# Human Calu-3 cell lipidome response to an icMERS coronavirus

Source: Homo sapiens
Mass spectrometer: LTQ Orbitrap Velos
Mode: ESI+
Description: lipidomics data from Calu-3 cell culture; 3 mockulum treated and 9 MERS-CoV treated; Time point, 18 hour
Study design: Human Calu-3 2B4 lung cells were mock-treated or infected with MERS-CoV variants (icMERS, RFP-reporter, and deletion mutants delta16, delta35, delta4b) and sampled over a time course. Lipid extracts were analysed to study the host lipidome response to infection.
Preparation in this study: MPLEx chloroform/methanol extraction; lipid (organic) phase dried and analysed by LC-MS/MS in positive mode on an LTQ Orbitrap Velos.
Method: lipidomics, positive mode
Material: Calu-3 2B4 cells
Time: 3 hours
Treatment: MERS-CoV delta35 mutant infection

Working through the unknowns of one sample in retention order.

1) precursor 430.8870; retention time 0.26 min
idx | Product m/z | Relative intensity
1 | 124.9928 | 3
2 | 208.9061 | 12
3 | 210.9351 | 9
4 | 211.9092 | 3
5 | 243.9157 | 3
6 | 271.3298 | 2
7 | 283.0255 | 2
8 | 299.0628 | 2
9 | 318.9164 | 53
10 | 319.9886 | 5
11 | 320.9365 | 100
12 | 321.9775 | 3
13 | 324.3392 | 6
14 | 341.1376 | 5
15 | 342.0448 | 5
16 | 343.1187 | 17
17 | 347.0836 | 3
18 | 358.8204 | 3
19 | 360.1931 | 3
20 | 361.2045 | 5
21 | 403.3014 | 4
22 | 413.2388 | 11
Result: Likely inorganic or metal-containing ion. A better scan would help confirm this. (p = 0.78)

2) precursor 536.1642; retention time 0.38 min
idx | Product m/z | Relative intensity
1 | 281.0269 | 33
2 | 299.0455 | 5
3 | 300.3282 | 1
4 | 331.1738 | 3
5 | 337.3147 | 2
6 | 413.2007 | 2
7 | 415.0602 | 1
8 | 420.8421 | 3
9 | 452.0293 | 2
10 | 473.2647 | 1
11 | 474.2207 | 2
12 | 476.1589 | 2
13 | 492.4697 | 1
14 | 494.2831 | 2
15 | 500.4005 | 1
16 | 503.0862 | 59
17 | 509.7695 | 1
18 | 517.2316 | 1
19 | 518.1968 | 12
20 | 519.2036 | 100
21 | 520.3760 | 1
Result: Likely siloxane background ion. A better scan would help confirm this. (p = 0.93)

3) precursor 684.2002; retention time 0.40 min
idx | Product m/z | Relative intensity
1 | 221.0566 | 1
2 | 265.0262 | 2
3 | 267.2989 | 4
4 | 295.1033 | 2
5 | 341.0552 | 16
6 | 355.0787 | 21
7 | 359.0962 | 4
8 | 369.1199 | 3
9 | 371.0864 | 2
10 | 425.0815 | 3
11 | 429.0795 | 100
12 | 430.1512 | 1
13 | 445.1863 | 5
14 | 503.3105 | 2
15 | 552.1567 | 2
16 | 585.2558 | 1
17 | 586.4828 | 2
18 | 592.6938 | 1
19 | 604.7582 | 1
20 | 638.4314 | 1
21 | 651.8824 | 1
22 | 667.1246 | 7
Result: Likely siloxane background ion. A better scan would help confirm this. (p = 0.82)
